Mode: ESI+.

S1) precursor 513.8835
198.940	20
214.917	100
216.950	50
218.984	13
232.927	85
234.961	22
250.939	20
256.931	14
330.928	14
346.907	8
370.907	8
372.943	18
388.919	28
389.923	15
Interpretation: Reads as inorganic or metal-containing ion. Retention 65 s.

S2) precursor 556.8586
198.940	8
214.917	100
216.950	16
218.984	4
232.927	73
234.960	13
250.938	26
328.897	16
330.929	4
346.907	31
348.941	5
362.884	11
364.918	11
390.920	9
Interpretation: Reads as inorganic or metal-containing ion. Retention 65 s.

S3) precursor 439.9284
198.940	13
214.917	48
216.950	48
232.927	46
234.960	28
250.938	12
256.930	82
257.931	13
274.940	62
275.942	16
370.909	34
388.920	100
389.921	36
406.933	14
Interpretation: Reads as inorganic or metal-containing ion. Retention 66 s.

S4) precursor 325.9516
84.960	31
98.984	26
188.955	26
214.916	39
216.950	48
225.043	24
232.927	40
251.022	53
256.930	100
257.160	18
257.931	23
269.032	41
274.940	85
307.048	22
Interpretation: Reads as inorganic or metal-containing ion. Retention 68 s.

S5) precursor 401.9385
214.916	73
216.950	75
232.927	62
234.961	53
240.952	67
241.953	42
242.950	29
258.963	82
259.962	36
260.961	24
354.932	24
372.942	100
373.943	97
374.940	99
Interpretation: Reads as inorganic or metal-containing ion. Retention 69 s.

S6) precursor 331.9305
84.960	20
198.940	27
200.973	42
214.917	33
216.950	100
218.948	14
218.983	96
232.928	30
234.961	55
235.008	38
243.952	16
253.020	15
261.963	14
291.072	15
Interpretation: Reads as inorganic or metal-containing ion. Retention 70 s.

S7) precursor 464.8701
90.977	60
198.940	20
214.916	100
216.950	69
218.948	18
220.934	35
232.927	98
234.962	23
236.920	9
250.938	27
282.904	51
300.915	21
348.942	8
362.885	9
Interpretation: Reads as inorganic or metal-containing ion. Retention 73 s.

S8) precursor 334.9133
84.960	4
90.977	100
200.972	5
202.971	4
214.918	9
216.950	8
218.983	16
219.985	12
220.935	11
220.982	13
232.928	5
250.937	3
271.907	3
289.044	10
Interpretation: Reads as inorganic or metal-containing ion. Retention 74 s.

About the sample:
Organisms in the study include: Bacteria, Fungi
Instrument: Q Exactive Plus
Preparation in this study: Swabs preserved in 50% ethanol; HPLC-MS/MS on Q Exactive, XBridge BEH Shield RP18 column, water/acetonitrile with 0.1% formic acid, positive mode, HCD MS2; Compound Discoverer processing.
Material: building material coupon swab
Setting: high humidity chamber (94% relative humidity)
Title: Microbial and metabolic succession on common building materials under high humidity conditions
Keywords: metabolomics, built environment
Repository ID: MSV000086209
